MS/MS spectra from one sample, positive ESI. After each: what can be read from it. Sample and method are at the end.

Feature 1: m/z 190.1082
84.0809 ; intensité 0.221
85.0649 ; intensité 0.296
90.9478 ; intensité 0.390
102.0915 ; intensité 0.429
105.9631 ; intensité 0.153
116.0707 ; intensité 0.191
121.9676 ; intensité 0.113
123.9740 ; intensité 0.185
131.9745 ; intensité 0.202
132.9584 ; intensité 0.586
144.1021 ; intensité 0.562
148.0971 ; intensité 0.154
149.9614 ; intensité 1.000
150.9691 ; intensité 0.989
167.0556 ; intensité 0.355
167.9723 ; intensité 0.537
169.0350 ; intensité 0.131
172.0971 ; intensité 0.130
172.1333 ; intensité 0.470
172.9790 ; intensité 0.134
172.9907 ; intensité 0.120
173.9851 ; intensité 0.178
Best ion formula, uncertain: C8H16NO4+. Some main peaks are unassigned, so the spectrum may be mixed. tR 31 s.

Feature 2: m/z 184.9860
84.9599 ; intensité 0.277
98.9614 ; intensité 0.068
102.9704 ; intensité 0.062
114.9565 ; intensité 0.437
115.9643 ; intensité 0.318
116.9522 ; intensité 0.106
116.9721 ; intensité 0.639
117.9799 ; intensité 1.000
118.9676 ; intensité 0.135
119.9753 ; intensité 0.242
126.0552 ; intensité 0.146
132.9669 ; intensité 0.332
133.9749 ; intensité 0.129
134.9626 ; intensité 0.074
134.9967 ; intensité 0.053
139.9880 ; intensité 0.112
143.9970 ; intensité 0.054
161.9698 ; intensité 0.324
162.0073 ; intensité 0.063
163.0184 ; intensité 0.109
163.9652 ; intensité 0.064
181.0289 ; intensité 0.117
Likely inorganic or metal-containing ion. tR 32 s.

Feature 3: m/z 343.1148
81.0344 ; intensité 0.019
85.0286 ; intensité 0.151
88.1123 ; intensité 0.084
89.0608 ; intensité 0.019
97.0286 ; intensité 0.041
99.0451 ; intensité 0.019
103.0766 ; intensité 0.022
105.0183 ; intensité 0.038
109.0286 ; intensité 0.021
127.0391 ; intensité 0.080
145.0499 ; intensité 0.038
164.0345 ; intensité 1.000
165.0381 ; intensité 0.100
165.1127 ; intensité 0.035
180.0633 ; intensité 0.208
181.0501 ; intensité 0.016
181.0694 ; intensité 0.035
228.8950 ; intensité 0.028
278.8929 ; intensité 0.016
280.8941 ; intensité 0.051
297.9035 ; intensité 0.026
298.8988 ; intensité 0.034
Likely formula C14H15NO8 ([M+NH4]+, ion C14H19N2O8+). tR 32 s.
Assigned peaks: 164.0345 = C8H6NO3+; 127.0391 = C6H7O3+; 97.0286 = C5H5O2+; 88.1123 = C5H14N+; 85.0286 = C4H5O2+

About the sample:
Source: Zea mays with Bacillus subtilis
Acquired on: Q-Exactive
Preparation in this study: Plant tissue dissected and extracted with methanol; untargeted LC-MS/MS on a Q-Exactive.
Material: corn plant tissue
Extract: methanol
Treatment: Bacillus subtilis inoculation
Project: Corn-Bacillus Interaction V
Accession: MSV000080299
